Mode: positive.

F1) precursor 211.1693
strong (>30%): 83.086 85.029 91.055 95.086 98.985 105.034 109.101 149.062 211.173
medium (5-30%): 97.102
Low-mass fragments fit 109.101 C8H13+, 97.102 C7H13+, 95.086 C7H11+, 85.029 C4H5O2+, 83.086 C6H11+. No confident formula. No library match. Observed at 5.2 min.

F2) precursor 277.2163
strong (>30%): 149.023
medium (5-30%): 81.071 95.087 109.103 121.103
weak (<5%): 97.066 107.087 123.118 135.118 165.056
Ion formula C18H29O2+; adduct and structure open. This scan alone may not settle the call. Much of the strong signal is not assigned to this ion. Observed at 5.2 min.

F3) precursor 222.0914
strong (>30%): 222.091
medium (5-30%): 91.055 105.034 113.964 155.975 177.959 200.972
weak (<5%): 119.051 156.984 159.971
Probably not a sample metabolite as such: iron adduct ion, FeC8H22O3+. Observed at 5.2 min.

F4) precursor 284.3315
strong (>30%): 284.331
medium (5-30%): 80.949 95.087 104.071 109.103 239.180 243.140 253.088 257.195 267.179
No confident formula. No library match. Observed at 5.2 min.

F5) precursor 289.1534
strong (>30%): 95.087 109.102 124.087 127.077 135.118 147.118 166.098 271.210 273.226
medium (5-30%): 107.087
Tentative composition C12H27NaO4P+. This spectrum alone may not be enough to confirm it. Observed at 5.2 min.

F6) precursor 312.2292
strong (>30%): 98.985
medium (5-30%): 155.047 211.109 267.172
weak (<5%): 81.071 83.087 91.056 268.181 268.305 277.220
Likely formula C14H31O4P ([M+NH4]+, ion C14H35NO4P+). Likely class: Organic phosphoric acids and derivatives. Observed at 5.2 min.
Peaks:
  98.985 = H4O4P+
  155.047 = C4H12O4P+
  211.109 = C8H20O4P+
  267.172 = C12H28O4P+ (loss of C2H7N)
Possible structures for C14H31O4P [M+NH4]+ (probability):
  dibutyl hexyl phosphate, CCCCCCOP(=O)(OCCCC)OCCCC: 0.11
  butyl ethyl octyl phosphate, CCCCCCCCOP(=O)(OCC)OCCCC: 0.04
  not listed: 0.85

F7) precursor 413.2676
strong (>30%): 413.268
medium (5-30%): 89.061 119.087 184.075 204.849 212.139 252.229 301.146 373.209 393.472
Ion formula C24H38NaO4+; adduct and structure open. This scan alone may not settle the call. Observed at 5.2 min.

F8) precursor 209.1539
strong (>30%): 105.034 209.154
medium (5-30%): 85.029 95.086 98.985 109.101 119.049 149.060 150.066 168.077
Tentative composition C13H21O2+. This scan alone may not settle the call. Observed at 5.3 min.

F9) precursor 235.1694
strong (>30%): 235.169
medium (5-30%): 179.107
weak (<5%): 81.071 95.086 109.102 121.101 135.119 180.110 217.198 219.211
Ion formula C15H23O2+; adduct and structure open. This scan alone may not settle the call. Observed at 5.3 min.
Peaks:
  95.086 = C7H11+
  109.102 = C8H13+
  121.101 = C9H13+
  179.107 = C11H15O2+ (loss of C4H8)
  235.169 = precursor

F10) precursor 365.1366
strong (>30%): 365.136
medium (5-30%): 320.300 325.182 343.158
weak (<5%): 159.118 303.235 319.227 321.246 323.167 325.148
Ion formula C20H22NaO5+; adduct and structure open. This ion alone may not settle the call. Observed at 5.3 min.

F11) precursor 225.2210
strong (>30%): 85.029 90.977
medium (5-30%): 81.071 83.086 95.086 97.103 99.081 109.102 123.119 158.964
Likely formula C15H28O ([M+H]+, ion C15H29O+). Much of the strong signal is not assigned to this ion. Observed at 5.3 min.

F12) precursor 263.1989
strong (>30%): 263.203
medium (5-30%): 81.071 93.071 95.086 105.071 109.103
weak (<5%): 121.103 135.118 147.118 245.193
Tentative composition C17H27O2+. Observed at 5.3 min.
Peaks:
  81.071 = C6H9+
  95.086 = C7H11+
  105.071 = C8H9+
  121.103 = C9H13+
  147.118 = C11H15+
  263.203 = precursor

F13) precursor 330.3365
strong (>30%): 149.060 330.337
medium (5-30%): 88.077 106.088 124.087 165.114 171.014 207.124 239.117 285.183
Tentative composition C20H44NO2+. This spectrum alone may not be enough to confirm it. Observed at 5.3 min.

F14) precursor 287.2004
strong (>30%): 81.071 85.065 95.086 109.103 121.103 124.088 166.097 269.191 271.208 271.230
Precursor loses H2O to 269.191. Low-mass fragments fit 95.086 C7H11+, 85.065 C5H9O+. No confident formula. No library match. Observed at 5.3 min.

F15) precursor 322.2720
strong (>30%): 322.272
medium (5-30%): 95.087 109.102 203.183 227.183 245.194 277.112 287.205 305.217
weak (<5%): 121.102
Low-mass fragments fit 121.102 C9H13+, 109.102 C8H13+. No confident formula. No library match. Observed at 5.3 min.

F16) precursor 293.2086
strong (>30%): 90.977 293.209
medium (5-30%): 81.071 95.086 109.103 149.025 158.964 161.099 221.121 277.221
Tentative composition C16H30NaO3+. This ion alone may not settle the call. Observed at 5.3 min.

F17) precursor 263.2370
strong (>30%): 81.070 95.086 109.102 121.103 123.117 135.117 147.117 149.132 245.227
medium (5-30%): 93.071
Precursor loses H2O to 245.227. Ranked ion formulas (unconfirmed): C18H31O+ (score 0.95, explains 63%). Under C18H31O+: assigned ions: 245.227 C18H29+, 149.132 C11H17+, 147.117 C11H15+, 135.117 C10H15+, 123.117 C9H15+, 109.102 C8H13+, 95.086 C7H11+, 81.070 C6H9+. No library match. Observed at 5.3 min.

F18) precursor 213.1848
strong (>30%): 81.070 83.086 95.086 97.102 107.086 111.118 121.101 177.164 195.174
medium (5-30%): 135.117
[M+H]+ of C13H24O2; a weak lead is delta-Tridecalactone, CCCCCCCCC1CCCC(=O)O1 or something close to it. Likely class: Lactones. Observed at 5.4 min.
Peaks:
  81.070 = C6H9+
  83.086 = C6H11+
  95.086 = C7H11+
  97.102 = C7H13+
  107.086 = C8H11+
  135.117 = C10H15+ (loss of C3H10O2)
  177.164 = C13H21+ (loss of 2 H2O)
  195.174 = C13H23O+ (loss of H2O)

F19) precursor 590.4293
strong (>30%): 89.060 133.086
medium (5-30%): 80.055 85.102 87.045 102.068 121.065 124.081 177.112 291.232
Likely formula C31H56O9 ([M+NH4]+, ion C31H60NO9+). This scan alone may not settle the call. Observed at 5.4 min.
Peaks:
  85.102 = C6H13+
  87.045 = C4H7O2+
  121.065 = C8H9O+
  291.232 = C19H31O2+
Possible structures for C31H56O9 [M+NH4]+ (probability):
  CCCCCCCCCc1ccc(OCCOCCOCCOCCOCCOCCOCCOCCO)cc1: 0.27
  CCCCCCCCCc1ccccc1OCCOCCOCCOCCOCCOCCOCCOCCO: 0.06
  CCCCCCC(C)(C)c1ccc(OCCOCCOCCOCCOCCOCCOCCOCCO)cc1: 0.03
  not listed: 0.64

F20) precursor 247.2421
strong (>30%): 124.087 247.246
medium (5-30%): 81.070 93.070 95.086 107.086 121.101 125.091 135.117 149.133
Ion formula C18H31+; adduct and structure open. Much of the strong signal is not assigned to this ion. Observed at 5.5 min.

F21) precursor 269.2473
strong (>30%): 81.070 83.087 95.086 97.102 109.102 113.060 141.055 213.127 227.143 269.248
Ion formula C17H33O2+; adduct and structure open. Observed at 5.5 min.

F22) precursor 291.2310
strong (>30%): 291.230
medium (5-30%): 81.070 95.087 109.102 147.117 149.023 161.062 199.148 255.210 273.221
Precursor loses H2O to 273.221, 2 H2O to 255.210. Low-mass fragments fit 147.117 C11H15+, 109.102 C8H13+, 81.070 C6H9+. No confident formula. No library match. Observed at 5.5 min.

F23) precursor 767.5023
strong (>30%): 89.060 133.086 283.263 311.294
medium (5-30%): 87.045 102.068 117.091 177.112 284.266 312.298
Low-mass fragments fit 89.060 C4H9O2+, 87.045 C4H7O2+. Often a marker: 89.060 (polyethylene glycol unit); isomers are possible. No confident formula. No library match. Observed at 5.5 min.

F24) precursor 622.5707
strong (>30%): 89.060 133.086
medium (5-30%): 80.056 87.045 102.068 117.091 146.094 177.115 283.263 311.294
Low-mass fragments fit 89.060 C4H9O2+, 87.045 C4H7O2+. Often a marker: 89.060 (polyethylene glycol unit); isomers are possible. No confident formula. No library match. Observed at 5.5 min.

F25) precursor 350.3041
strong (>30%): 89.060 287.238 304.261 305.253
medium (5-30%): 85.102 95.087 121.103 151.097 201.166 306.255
Likely formula C22H36O2 ([M+NH4]+, ion C22H40NO2+). Observed at 5.6 min.

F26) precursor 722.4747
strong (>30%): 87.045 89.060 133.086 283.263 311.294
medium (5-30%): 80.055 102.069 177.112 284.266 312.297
Low-mass fragments fit 89.060 C4H9O2+, 87.045 C4H7O2+. Often a marker: 89.060 (polyethylene glycol unit); isomers are possible. Ranked ion formulas (unconfirmed): C40H69NO8P+ (score 0.40, explains 76%). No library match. Observed at 5.6 min.

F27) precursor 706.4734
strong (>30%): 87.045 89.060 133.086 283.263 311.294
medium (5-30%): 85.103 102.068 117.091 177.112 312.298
Likely formula C36H64O12 ([M+NH4]+, ion C36H68NO12+). Observed at 5.6 min.
Peaks:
  87.045 = C4H7O2+
  89.060 = C4H9O2+
  117.091 = C6H13O2+
  133.086 = C6H13O3+
  177.112 = C8H17O4+
  283.263 = C18H35O2+
  311.294 = C20H39O2+
Possible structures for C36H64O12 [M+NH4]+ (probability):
  CCCCCCCCCc1ccc(OCCOCCOCCOCCOCCOCCOCCOCCOCCOCCC(=O)O)cc1: 0.33
  CCCCCCCCCc1ccc(OCCOCCOCCOCCOCCOCCOCCOCCOCCOCC(=O)OC)cc1: 0.11
  CCCCCCCCc1ccc(OCCOCCOCCOCCOCCOCCOCCOCCOCCOCCC(=O)OC)cc1: 0.05
  not listed: 0.51

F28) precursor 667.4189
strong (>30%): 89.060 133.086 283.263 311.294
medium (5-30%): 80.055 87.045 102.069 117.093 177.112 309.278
Low-mass fragments fit 89.060 C4H9O2+, 87.045 C4H7O2+. Often a marker: 89.060 (polyethylene glycol unit); isomers are possible. Ranked ion formulas (unconfirmed): C40H59O8+ (score 0.25, explains 61%). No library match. Observed at 5.6 min.

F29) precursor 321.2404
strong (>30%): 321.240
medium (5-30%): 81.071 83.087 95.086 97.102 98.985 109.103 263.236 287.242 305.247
Ion formula C18H34NaO3+; adduct and structure open. This ion alone may not settle the call. Observed at 5.6 min.

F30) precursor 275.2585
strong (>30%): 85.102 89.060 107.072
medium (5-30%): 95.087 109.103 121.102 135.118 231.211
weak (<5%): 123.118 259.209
Likely 2-(2-dodecoxyethoxy)ethanol, CCCCCCCCCCCCOCCOCCO or a close isomer (C16H34O3, [M+H]+). Likely class: Organooxygen compounds. Observed at 5.6 min.
Peaks:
  85.102 = C6H13+
  95.087 = C7H11+
  109.103 = C8H13+
  121.102 = C9H13+
  123.118 = C9H15+
  135.118 = C10H15+
Possible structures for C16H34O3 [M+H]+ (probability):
  2-(2-dodecoxyethoxy)ethanol, CCCCCCCCCCCCOCCOCCO: 0.73
  not listed: 0.27

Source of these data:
Study organism: Homo sapiens
MS platform: Q Exactive
Preparation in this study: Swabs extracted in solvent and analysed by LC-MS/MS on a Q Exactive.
Area: passenger
Material: car surface swab
Project: MS Group 3 through 3
Accession: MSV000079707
